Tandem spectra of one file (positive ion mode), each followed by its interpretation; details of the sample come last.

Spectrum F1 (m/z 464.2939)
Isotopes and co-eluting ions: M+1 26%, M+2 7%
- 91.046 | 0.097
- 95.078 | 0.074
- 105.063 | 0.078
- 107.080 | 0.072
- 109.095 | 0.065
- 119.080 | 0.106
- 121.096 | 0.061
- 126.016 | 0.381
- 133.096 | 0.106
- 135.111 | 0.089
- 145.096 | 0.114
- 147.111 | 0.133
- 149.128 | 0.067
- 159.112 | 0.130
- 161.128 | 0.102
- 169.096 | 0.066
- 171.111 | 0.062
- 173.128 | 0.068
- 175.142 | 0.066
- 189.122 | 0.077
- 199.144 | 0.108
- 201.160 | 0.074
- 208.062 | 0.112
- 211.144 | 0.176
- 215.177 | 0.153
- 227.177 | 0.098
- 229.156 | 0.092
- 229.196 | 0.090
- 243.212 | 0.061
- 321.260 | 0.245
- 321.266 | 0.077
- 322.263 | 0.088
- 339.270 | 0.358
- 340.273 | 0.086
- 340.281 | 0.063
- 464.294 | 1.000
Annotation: No confident formula. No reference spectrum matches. Retention time: 9.9 min. Collision energy 15.

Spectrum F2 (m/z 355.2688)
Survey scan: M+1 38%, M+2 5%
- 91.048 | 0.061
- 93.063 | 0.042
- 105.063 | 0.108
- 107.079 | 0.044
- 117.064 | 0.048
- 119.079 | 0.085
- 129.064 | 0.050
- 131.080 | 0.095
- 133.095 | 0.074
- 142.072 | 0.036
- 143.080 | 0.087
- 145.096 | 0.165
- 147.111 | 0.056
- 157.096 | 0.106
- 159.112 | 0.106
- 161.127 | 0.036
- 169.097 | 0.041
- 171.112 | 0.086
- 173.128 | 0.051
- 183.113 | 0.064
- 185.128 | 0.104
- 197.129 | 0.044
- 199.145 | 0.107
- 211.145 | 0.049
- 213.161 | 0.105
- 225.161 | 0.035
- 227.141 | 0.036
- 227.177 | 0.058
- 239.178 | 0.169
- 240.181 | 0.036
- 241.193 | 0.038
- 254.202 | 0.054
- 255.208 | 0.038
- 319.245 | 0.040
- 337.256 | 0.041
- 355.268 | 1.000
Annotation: Ion formula probably C18H35N4O3+. The call may need more than this one scan. Retention time: 9.9 min. Collision energy 15.
Peak assignments: 117.064: C4H9N2O2+; 119.079: C4H11N2O2+; 129.064: C5H9N2O2+; 131.080: C5H11N2O2+; 133.095: C5H13N2O2+; 143.080: C6H11N2O2+; 145.096: C6H13N2O2+; 147.111: C6H15N2O2+; 157.096: C7H13N2O2+; 159.112: C7H15N2O2+; 161.127: C7H17N2O2+; 169.097: C8H13N2O2+; 171.112: C8H15N2O2+; 173.128: C8H17N2O2+; 183.113: C9H15N2O2+; 185.128: C9H17N2O2+; 197.129: C10H17N2O2+; 199.145: C10H19N2O2+; 227.141: C11H19N2O3+; 255.208: C14H27N2O2+; 319.245: C18H31N4O+ loss of 2 H2O; 337.256: C18H33N4O2+ loss of H2O; 355.268: C18H35N4O3+ precursor

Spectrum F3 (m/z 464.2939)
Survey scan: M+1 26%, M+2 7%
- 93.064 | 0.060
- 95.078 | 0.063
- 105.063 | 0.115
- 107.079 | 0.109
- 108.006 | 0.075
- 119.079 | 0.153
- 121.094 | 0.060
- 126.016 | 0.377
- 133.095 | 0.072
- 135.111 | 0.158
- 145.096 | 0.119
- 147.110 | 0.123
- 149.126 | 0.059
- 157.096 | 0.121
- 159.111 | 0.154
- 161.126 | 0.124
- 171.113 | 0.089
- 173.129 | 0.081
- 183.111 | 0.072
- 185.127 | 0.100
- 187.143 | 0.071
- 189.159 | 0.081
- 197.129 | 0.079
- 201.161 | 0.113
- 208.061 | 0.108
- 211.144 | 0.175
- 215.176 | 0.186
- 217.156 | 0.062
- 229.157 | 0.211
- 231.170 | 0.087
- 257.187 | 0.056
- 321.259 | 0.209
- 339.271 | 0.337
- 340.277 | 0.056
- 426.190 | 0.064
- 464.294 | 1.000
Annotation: No confident formula. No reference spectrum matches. Retention time: 9.9 min. Collision energy 15.

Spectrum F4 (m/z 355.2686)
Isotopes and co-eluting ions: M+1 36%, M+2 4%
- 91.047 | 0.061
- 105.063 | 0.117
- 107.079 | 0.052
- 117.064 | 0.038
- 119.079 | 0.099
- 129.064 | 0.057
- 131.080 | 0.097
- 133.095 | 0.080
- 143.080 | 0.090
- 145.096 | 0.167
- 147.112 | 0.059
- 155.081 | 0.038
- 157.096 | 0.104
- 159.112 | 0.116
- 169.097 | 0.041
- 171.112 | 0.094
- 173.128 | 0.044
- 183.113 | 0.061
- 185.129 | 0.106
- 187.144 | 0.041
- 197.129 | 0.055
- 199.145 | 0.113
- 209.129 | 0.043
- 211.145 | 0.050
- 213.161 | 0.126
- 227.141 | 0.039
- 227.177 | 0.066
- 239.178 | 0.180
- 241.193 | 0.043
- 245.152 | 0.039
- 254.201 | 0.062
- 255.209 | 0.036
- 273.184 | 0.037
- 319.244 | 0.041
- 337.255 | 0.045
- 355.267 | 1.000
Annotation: Neutral losses: H2O to 337.255. Ranked ion formulas (unconfirmed): C18H35N4O3+, score 0.17. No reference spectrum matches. Retention time: 9.9 min. Collision energy 15.

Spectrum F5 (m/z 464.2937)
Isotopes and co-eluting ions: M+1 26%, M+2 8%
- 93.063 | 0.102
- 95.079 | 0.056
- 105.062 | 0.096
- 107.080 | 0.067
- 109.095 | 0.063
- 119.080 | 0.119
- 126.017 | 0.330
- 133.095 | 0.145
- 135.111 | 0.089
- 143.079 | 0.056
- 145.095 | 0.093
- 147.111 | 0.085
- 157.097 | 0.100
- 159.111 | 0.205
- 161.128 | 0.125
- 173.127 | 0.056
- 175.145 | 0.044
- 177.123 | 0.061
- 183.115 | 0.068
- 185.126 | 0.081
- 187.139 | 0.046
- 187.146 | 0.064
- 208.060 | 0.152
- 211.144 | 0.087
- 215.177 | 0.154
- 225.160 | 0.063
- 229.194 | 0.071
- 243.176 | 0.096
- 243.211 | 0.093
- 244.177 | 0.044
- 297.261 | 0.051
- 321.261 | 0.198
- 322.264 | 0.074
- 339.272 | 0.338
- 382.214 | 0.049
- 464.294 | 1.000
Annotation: Ranked ion formulas (unconfirmed): C25H42N3O3S+, score 0.18. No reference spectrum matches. Retention time: 9.9 min. Collision energy 15.

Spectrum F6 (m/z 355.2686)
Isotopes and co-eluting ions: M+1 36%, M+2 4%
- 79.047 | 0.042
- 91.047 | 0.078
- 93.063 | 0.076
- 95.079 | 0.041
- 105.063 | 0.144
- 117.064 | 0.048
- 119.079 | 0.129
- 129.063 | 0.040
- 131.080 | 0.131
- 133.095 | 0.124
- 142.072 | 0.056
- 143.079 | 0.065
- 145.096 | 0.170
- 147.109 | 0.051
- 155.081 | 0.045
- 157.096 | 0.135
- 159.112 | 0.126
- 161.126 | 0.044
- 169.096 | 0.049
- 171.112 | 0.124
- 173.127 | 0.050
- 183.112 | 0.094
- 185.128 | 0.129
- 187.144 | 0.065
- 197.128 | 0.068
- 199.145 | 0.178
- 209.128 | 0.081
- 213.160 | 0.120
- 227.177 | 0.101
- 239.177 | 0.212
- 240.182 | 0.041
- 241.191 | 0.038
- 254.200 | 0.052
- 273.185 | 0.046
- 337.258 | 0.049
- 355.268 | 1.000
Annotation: Ion formula probably C18H35N4O3+. The call may need more than this one scan. Retention time: 9.9 min. Collision energy 15.
Peak assignments: 117.064: C4H9N2O2+; 119.079: C4H11N2O2+; 131.080: C5H11N2O2+; 133.095: C5H13N2O2+; 143.079: C6H11N2O2+; 145.096: C6H13N2O2+; 155.081: C7H11N2O2+; 157.096: C7H13N2O2+; 159.112: C7H15N2O2+; 161.126: C7H17N2O2+; 169.096: C8H13N2O2+; 171.112: C8H15N2O2+; 173.127: C8H17N2O2+; 183.112: C9H15N2O2+; 185.128: C9H17N2O2+; 187.144: C9H19N2O2+; 197.128: C10H17N2O2+; 209.128: C11H17N2O2+; 213.160: C11H21N2O2+; 239.177: C13H23N2O2+; 241.191: C13H25N2O2+; 337.258: C18H33N4O2+ loss of H2O; 355.268: C18H35N4O3+ precursor

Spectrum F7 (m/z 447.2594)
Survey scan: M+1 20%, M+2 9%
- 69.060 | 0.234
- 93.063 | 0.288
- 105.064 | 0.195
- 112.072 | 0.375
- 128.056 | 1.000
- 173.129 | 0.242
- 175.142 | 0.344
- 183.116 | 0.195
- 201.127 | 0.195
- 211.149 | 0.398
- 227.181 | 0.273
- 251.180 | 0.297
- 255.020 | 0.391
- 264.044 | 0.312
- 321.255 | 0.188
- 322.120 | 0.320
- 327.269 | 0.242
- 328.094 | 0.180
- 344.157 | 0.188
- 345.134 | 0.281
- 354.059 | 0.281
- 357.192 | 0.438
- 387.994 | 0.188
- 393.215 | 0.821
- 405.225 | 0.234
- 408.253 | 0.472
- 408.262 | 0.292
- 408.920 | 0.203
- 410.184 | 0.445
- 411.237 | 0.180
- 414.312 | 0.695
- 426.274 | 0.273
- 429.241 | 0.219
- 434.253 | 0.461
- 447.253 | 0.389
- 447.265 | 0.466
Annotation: Neutral losses: 2 H2O to 411.237. No confident formula. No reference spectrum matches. Retention time: 9.9 min. Collision energy 15.

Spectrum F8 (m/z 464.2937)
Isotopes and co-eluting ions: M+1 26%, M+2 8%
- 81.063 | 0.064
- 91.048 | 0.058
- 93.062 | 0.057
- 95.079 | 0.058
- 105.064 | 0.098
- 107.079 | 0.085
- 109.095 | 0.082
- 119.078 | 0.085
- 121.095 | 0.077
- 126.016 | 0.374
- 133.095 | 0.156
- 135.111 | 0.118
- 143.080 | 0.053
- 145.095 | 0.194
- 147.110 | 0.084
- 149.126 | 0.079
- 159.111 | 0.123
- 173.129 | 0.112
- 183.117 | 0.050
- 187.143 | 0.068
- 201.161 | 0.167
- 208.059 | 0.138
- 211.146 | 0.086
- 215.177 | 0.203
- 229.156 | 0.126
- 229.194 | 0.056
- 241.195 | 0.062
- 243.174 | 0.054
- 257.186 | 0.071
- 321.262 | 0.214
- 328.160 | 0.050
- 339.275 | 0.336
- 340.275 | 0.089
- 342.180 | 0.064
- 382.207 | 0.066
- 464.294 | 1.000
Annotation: No confident formula. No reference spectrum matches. Retention time: 10.0 min. Collision energy 15.

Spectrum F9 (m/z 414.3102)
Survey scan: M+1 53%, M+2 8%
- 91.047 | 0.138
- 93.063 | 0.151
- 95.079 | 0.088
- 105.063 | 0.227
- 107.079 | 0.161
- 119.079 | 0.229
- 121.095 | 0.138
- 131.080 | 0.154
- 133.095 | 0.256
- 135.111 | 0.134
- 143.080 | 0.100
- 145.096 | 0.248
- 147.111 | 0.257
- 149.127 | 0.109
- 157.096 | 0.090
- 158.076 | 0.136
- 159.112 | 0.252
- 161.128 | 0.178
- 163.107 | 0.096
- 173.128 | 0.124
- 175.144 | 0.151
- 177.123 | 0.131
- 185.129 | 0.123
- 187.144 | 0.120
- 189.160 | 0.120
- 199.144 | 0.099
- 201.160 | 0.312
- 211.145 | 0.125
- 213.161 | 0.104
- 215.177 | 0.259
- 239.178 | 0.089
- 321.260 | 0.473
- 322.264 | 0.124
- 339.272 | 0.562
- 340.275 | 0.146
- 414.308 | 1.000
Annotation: No confident formula. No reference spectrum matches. Retention time: 10.0 min. Collision energy 15.

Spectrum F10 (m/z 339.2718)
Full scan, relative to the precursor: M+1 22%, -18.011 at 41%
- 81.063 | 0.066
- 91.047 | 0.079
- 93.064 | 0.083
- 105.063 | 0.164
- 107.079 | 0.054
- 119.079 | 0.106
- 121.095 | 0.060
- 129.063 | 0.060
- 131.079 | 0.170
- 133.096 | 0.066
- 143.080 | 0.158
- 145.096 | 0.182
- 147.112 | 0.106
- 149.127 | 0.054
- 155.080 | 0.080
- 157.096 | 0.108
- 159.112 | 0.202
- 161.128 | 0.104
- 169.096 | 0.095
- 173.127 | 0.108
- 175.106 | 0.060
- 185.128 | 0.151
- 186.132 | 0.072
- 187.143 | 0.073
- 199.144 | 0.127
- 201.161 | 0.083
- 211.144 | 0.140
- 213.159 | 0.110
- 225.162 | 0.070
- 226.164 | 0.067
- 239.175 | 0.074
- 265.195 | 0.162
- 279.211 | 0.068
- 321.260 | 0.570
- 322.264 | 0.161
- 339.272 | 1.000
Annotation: Neutral losses: H2O to 321.260. No confident formula. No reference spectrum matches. Retention time: 10.0 min. Collision energy 15.

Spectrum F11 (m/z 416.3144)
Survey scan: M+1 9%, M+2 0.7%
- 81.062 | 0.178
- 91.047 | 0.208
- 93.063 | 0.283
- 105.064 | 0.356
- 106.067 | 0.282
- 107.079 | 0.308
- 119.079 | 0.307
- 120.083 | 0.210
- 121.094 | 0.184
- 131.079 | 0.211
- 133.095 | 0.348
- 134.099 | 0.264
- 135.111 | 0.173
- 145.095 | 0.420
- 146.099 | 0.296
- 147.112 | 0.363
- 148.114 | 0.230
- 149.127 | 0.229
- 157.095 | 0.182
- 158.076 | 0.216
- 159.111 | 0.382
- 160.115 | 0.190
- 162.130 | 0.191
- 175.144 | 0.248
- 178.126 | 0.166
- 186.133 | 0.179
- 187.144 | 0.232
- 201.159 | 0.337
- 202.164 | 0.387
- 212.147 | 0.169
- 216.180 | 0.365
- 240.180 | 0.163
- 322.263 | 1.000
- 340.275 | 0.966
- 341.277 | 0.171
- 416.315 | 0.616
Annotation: Ion formula probably C26H42NO3+. The call may need more than this one scan. Some main peaks are unassigned, so the spectrum may be mixed. Retention time: 10.0 min. Collision energy 15.

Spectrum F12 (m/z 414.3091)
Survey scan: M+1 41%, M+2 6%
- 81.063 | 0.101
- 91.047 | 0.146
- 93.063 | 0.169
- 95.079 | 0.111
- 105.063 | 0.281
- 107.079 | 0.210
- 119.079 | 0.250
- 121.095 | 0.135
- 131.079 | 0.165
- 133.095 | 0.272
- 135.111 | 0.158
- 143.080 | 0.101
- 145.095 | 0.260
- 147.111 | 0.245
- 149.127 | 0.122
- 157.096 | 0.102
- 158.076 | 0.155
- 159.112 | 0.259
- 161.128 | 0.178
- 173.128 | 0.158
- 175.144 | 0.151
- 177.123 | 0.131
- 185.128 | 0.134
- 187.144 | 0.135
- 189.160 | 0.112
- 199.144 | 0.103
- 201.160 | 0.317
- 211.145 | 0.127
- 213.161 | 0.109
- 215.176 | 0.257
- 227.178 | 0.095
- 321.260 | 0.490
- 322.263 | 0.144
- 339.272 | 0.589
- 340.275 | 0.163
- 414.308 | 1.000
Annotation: No confident formula. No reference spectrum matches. Retention time: 10.0 min. Collision energy 15.

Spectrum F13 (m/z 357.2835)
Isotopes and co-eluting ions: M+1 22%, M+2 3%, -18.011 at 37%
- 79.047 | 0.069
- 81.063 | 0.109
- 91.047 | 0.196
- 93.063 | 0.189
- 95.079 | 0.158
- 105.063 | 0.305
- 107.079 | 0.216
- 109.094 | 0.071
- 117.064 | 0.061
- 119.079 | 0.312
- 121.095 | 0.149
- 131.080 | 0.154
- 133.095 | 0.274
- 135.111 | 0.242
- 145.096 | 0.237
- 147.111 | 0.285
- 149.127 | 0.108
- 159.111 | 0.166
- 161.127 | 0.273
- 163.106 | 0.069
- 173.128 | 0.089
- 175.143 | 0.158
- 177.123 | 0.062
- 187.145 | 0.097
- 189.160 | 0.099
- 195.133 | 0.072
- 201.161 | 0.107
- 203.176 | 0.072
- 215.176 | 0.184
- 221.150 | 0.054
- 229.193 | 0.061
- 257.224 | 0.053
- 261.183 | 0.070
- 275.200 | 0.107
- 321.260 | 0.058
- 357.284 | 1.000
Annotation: Neutral losses: 2 H2O to 321.260. No confident formula. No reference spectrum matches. Retention time: 10.0 min. Collision energy 15.

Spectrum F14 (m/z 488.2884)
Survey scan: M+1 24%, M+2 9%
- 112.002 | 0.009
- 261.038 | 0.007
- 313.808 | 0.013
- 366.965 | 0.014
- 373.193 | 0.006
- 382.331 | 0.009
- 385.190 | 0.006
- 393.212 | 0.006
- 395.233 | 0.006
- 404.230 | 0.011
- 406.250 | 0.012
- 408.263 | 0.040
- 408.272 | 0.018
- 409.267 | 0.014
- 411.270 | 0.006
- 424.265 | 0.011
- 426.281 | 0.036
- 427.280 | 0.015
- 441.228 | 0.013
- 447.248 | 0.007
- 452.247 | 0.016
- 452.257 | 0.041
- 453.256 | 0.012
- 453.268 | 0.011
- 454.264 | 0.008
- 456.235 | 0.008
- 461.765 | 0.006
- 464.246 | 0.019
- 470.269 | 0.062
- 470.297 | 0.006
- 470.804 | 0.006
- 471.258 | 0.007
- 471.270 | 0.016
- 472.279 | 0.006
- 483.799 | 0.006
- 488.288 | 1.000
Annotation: Neutral losses: NH3 to 471.258. No confident formula. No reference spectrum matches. Retention time: 10.0 min. Collision energy 15.

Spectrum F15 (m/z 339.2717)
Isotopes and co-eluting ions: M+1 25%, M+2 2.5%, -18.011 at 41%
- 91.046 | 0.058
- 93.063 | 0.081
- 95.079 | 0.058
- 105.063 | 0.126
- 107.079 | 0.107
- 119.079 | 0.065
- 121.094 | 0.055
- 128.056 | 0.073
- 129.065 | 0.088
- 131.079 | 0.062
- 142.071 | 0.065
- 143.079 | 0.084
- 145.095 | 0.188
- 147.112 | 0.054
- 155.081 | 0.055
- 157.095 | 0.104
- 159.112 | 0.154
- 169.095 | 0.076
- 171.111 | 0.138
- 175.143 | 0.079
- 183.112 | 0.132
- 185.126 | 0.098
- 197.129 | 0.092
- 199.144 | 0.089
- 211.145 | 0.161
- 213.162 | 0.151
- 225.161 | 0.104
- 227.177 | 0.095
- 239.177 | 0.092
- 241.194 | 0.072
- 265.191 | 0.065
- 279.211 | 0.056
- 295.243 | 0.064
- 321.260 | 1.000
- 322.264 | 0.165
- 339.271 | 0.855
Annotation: Neutral losses: H2O to 321.260. Ranked ion formulas (unconfirmed): C18H35N4O2+, score 0.61. The first would be C18H34N4O2 as [M+H]+. Assuming C18H35N4O2+: fragments: 321.260 C18H33N4O+, 265.191 C15H25N2O2+, 225.161 C12H21N2O2+, 213.162 C16H21+, 211.145 C11H19N2O2+, 199.144 C10H19N2O2+, 197.129 C10H17N2O2+, 185.126 C9H17N2O2+, 183.112 C9H15N2O2+, 175.143 C8H19N2O2+, 171.111 C8H15N2O2+, 169.095 C8H13N2O2+, 159.112 C7H15N2O2+, 157.095 C7H13N2O2+, 155.081 C7H11N2O2+, 147.112 C6H15N2O2+, 145.095 C6H13N2O2+, 129.065 C5H9N2O2+, 119.079 C4H11N2O2+. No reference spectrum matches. Retention time: 10.0 min. Collision energy 15.

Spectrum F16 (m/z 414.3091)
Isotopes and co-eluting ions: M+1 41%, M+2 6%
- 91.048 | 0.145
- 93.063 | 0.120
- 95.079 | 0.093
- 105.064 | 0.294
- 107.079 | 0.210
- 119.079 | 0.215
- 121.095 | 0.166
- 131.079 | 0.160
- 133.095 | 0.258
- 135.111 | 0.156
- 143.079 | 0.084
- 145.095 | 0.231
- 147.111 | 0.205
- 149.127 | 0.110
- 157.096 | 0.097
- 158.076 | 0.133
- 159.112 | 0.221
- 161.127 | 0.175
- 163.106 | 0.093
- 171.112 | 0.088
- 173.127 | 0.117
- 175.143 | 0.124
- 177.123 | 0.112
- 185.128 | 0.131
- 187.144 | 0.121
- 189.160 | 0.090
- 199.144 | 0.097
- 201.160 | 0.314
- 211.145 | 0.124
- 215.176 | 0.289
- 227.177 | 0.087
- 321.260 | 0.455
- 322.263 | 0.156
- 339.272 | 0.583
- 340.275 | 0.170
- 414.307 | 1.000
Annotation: No confident formula. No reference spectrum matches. Retention time: 10.0 min. Collision energy 15.

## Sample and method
Instrument: Waters SYNAPT G2-S
